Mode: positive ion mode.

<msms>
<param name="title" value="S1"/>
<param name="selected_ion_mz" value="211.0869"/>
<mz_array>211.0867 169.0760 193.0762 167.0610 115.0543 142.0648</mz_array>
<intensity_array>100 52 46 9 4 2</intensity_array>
<ann>"C13H11N2O+ precursor" "C11H9N2+ (loss of C2H2O)" "C13H9N2+ (loss of H2O)" "C11H7N2+ (loss of C2H4O)" "C9H7+ (loss of C4H4N2O)" "C10H8N+ (loss of C3H3NO)"</ann>
</msms>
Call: Likely 1-acetyl beta carboline, CC(=O)c1nccc2c1[nH]c1ccccc12 (C13H10N2O, [M+H]+). (p = 0.74). It comes off at 456 s.
Chance of each structure for C13H10N2O [M+H]+: 1-acetyl beta carboline, CC(=O)c1nccc2c1[nH]c1ccccc12, p=0.74 | 1-(3H-benzo[e]benzimidazol-2-yl)ethanone, CC(=O)c1nc2c(ccc3ccccc32)[nH]1, p=0.05 | something else, p=0.21

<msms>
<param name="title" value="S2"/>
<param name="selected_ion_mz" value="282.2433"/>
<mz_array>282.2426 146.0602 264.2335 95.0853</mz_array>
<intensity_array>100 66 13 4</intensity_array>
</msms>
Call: Composition C17H32NO2+; not identified further. A better scan would help confirm this. It comes off at 456 s.

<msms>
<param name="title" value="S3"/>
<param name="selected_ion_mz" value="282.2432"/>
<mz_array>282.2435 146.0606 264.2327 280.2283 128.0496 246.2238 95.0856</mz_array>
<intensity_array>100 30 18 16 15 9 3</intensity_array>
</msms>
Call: Composition C17H32NO2+; not identified further. It comes off at 459 s.

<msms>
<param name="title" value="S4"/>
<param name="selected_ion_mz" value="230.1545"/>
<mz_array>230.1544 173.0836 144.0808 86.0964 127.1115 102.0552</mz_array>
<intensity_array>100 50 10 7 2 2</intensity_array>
<ann>"C15H20NO+ precursor" "C11H11NO+•" "C10H10N+ (loss of C5H10O)" "C5H12N+" "C8H15O+" ""</ann>
</msms>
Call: Tentatively 3-Methyl-2-pentyl-1H-quinolin-4-one, CCCCCc1[nH]c2ccccc2c(=O)c1C (C15H19NO, [M+H]+). Likely class: Quinolines and derivatives. (p = 0.60). It comes off at 460 s.
Chance of each structure for C15H19NO [M+H]+: 3-Methyl-2-pentyl-1H-quinolin-4-one, CCCCCc1[nH]c2ccccc2c(=O)c1C, p=0.60 | 1-Methyl-2-pentyl-4(1H)-quinolinone, CCCCCc1cc(=O)c2ccccc2n1C, p=0.04 | 2-methyl-3-pentyl-1H-quinolin-4-one, CCCCCc1c(C)[nH]c2ccccc2c1=O, p=0.04 | something else, p=0.32

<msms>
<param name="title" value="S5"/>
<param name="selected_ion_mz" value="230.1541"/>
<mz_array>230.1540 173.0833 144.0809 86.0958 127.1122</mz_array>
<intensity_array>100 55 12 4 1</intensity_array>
<ann>"C15H20NO+ precursor" "C11H11NO+•" "C10H10N+ (loss of C5H10O)" "C5H12N+" ""</ann>
</msms>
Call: C15H20NO+; most likely C15H19NO as [M+H]+. No structure assigned. (p = 0.76). It comes off at 462 s.
Chance of each structure for C15H19NO [M+H]+: 2,2-dimethyl-1-(2-methylquinolin-4-yl)propan-1-ol, Cc1cc(C(O)C(C)(C)C)c2ccccc2n1, p=0.09 | 3-Methyl-2-pentyl-1H-quinolin-4-one, CCCCCc1[nH]c2ccccc2c(=O)c1C, p=0.06 | 2-methyl-3-pentyl-1H-quinolin-4-one, CCCCCc1c(C)[nH]c2ccccc2c1=O, p=0.03 | something else, p=0.82

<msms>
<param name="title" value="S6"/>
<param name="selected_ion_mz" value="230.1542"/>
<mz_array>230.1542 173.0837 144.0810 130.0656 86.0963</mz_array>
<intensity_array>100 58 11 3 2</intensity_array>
<ann>"C15H20NO+ precursor" "C11H11NO+•" "C10H10N+ (loss of C5H10O)" "C9H8N+" ""</ann>
</msms>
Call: C15H20NO+; most likely C15H19NO as [M+H]+. No structure assigned. (p = 0.76). It comes off at 463 s.
Chance of each structure for C15H19NO [M+H]+: 2,2-dimethyl-1-(2-methylquinolin-4-yl)propan-1-ol, Cc1cc(C(O)C(C)(C)C)c2ccccc2n1, p=0.09 | 3-Methyl-2-pentyl-1H-quinolin-4-one, CCCCCc1[nH]c2ccccc2c(=O)c1C, p=0.06 | 2-methyl-3-pentyl-1H-quinolin-4-one, CCCCCc1c(C)[nH]c2ccccc2c1=O, p=0.03 | something else, p=0.82

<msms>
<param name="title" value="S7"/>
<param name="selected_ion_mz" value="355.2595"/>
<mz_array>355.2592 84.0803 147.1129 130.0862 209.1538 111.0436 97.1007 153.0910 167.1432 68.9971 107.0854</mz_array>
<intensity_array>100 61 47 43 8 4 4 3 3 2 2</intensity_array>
<ann>"C19H35N2O4+ precursor" "C5H10N+" "C6H15N2O2+" "C6H12NO2+" "C13H21O2+" "C6H7O2+" "C7H13+" "C9H13O2+" "C11H19O+" "" ""</ann>
</msms>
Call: C19H35N2O4+; most likely C19H34N2O4 as [M+H]+. No structure assigned. Likely class: Carboxylic acids and derivatives. (p = 0.86). It comes off at 463 s.

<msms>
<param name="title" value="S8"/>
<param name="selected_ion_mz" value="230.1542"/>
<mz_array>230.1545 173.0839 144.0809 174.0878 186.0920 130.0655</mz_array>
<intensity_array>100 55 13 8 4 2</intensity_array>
<ann>"C15H20NO+ precursor" "C11H11NO+•" "C10H10N+ (loss of C5H10O)" "" "C12H12NO+ (loss of C3H8)" "C9H8N+"</ann>
</msms>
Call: Tentatively 3-Methyl-2-pentyl-1H-quinolin-4-one, CCCCCc1[nH]c2ccccc2c(=O)c1C (C15H19NO, [M+H]+). (p = 0.61). It comes off at 466 s.
Chance of each structure for C15H19NO [M+H]+: 3-Methyl-2-pentyl-1H-quinolin-4-one, CCCCCc1[nH]c2ccccc2c(=O)c1C, p=0.61 | 1-Methyl-2-pentyl-4(1H)-quinolinone, CCCCCc1cc(=O)c2ccccc2n1C, p=0.04 | 2-methyl-3-pentyl-1H-quinolin-4-one, CCCCCc1c(C)[nH]c2ccccc2c1=O, p=0.04 | something else, p=0.31

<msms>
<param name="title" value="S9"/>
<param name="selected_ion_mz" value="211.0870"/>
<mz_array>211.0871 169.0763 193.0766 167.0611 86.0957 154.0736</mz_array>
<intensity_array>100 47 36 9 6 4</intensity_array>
<ann>"C13H11N2O+ precursor" "C11H9N2+ (loss of C2H2O)" "C13H9N2+ (loss of H2O)" "C11H7N2+ (loss of C2H4O)" "" ""</ann>
</msms>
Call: Tentatively 1-acetyl beta carboline, CC(=O)c1nccc2c1[nH]c1ccccc12 (C13H10N2O, [M+H]+). (p = 0.57). It comes off at 469 s.
Chance of each structure for C13H10N2O [M+H]+: 1-acetyl beta carboline, CC(=O)c1nccc2c1[nH]c1ccccc12, p=0.57 | 1-(9H-pyrido[3,4-b]indol-3-yl)ethanone, CC(=O)c1cc2c(cn1)[nH]c1ccccc12, p=0.04 | something else, p=0.39

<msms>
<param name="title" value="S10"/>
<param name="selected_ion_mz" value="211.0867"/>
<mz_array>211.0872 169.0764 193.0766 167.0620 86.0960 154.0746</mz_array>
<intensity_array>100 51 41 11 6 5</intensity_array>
<ann>"C13H11N2O+ precursor" "C11H9N2+ (loss of C2H2O)" "C13H9N2+ (loss of H2O)" "" "" ""</ann>
</msms>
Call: Tentatively 1-acetyl beta carboline, CC(=O)c1nccc2c1[nH]c1ccccc12 (C13H10N2O, [M+H]+). (p = 0.57). It comes off at 470 s.
Chance of each structure for C13H10N2O [M+H]+: 1-acetyl beta carboline, CC(=O)c1nccc2c1[nH]c1ccccc12, p=0.57 | 1-(9H-pyrido[3,4-b]indol-3-yl)ethanone, CC(=O)c1cc2c(cn1)[nH]c1ccccc12, p=0.04 | something else, p=0.39

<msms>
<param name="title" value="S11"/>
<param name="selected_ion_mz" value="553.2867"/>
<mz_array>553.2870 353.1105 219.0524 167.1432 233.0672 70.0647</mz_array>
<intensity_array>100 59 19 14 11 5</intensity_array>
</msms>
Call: Tentative formulas, best first: C26H41N4O9+ 0.14. Fragments with one fitting formula: 167.1432 C11H19O+, 70.0647 C4H8N+. It comes off at 470 s.

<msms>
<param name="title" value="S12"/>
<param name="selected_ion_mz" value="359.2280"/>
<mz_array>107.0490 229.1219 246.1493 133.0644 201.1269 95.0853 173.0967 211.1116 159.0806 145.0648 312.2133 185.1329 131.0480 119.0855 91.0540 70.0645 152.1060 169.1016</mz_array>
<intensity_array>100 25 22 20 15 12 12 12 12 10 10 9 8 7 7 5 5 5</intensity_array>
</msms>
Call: Fragments with one fitting formula: 133.0644 C9H9O+, 119.0855 C9H11+, 107.0490 C7H7O+, 95.0853 C7H11+, 91.0540 C7H7+. It comes off at 473 s.

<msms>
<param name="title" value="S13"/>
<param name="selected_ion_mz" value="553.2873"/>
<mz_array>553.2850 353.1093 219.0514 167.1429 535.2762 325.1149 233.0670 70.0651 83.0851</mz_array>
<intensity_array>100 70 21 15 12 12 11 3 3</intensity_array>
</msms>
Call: Tentative formulas, best first: C26H41N4O9+ 0.47. Precursor loses H2O to 535.2762. Fragments with one fitting formula: 167.1429 C11H19O+. It comes off at 473 s.

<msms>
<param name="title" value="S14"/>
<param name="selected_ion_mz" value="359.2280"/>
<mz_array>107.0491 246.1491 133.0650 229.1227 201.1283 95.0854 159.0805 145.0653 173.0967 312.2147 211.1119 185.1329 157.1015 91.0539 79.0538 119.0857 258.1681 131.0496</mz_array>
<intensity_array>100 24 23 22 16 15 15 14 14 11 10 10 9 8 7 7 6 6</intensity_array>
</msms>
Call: Fragments with one fitting formula: 157.1015 C12H13+, 119.0857 C9H11+, 107.0491 C7H7O+, 95.0854 C7H11+, 91.0539 C7H7+, 79.0538 C6H7+. It comes off at 474 s.

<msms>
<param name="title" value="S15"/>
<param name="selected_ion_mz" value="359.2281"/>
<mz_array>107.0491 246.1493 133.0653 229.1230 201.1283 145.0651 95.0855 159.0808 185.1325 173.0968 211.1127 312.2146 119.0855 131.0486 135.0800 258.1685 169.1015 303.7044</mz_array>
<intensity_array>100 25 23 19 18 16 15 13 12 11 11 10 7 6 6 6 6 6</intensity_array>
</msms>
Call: Fragments with one fitting formula: 135.0800 C9H11O+, 119.0855 C9H11+, 107.0491 C7H7O+, 95.0855 C7H11+. It comes off at 475 s.

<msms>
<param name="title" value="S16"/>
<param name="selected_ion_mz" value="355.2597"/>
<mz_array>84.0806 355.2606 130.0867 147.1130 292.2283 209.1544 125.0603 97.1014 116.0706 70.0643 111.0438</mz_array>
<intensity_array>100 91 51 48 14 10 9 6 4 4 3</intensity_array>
<ann>"C5H10N+" "C19H35N2O4+ precursor" "C6H12NO2+" "C6H15N2O2+" "" "C13H21O2+" "C7H9O2+" "C7H13+" "C5H10NO2+" "" ""</ann>
</msms>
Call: C19H35N2O4+; most likely C19H34N2O4 as [M+H]+. No structure assigned. (p = 0.85). It comes off at 478 s.

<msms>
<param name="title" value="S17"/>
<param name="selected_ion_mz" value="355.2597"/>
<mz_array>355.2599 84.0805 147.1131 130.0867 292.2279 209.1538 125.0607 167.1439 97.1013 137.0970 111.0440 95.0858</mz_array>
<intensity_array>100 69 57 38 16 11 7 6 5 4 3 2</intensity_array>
<ann>"C19H35N2O4+ precursor" "C5H10N+" "C6H15N2O2+" "C6H12NO2+" "C18H30NO2+ (loss of CH5NO2)" "C13H21O2+" "" "C11H19O+" "C7H13+" "C9H13O+" "C6H7O2+" ""</ann>
</msms>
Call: C19H35N2O4+; most likely C19H34N2O4 as [M+H]+. No structure assigned. (p = 0.85). It comes off at 482 s.

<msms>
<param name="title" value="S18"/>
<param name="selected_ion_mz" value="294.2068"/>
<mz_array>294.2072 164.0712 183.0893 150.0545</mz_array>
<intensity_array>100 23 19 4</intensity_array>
<ann>"C17H28NO3+ precursor" "C9H10NO2+" "C9H13NO3+•" "C8H8NO2+"</ann>
</msms>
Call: C17H28NO3+; most likely C17H27NO3 as [M+H]+. No structure assigned. A better scan would help confirm this. (p = 0.75). It comes off at 484 s.

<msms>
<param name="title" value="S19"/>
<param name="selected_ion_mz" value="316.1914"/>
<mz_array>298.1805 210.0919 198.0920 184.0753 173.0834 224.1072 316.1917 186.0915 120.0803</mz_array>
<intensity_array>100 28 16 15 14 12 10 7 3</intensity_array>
<ann>"C19H24NO2+ (loss of H2O)" "" "C13H12NO+" "C12H10NO+" "C11H11NO+•" "" "C19H26NO3+ precursor" "C12H12NO+" ""</ann>
</msms>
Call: C19H26NO3+; most likely C19H25NO3 as [M+H]+. No structure assigned. (p = 0.88). It comes off at 489 s.

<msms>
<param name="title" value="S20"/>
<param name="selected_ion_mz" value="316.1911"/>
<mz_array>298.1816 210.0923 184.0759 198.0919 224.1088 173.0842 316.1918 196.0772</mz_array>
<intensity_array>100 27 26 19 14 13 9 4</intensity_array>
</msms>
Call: C19H26NO3+; most likely C19H25NO3 as [M+H]+. No structure assigned. It comes off at 491 s.

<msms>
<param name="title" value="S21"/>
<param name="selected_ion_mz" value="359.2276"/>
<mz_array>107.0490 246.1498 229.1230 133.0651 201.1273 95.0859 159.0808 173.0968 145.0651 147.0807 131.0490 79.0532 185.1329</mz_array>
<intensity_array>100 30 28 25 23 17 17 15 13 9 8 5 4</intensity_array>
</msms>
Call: Fragments with one fitting formula: 107.0490 C7H7O+, 95.0859 C7H11+. It comes off at 491 s.

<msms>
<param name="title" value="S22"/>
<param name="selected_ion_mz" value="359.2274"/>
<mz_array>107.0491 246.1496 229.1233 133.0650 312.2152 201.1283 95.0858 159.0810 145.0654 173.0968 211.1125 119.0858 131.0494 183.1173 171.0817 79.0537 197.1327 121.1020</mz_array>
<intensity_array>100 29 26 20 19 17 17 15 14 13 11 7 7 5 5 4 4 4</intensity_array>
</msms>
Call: Fragments with one fitting formula: 119.0858 C9H11+, 107.0491 C7H7O+, 95.0858 C7H11+. It comes off at 492 s.

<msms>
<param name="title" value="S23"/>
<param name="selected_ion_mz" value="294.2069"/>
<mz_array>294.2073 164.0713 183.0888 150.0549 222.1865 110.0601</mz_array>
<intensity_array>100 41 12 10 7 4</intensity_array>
<ann>"C17H28NO3+ precursor" "C9H10NO2+" "C9H13NO3+•" "C8H8NO2+" "" "C6H8NO+"</ann>
</msms>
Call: C17H28NO3+; most likely C17H27NO3 as [M+H]+. No structure assigned. A better scan would help confirm this. (p = 0.78). It comes off at 492 s.

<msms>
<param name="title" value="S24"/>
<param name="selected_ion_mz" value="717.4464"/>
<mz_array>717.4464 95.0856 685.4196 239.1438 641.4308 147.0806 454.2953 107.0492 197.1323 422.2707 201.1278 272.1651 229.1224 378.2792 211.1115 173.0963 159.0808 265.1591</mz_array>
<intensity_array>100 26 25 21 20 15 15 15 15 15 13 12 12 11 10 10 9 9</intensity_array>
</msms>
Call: Precursor loses CH4O to 685.4196. Fragments with one fitting formula: 107.0492 C7H7O+, 95.0856 C7H11+. It comes off at 494 s.

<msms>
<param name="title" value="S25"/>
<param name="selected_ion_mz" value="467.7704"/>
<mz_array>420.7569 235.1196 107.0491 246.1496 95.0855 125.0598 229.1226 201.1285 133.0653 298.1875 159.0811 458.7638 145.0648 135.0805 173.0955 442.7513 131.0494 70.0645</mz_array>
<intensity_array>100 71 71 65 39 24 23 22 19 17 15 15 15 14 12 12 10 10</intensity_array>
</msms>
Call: Fragments with one fitting formula: 135.0805 C9H11O+, 125.0598 C7H9O2+, 107.0491 C7H7O+, 95.0855 C7H11+. It comes off at 500 s.

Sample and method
Sample origin: Burkholderia thailandensis
Acquired on: impact II
Preparation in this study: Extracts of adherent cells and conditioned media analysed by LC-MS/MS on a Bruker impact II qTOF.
Material: bacterial culture extract
Strain: E264
Title: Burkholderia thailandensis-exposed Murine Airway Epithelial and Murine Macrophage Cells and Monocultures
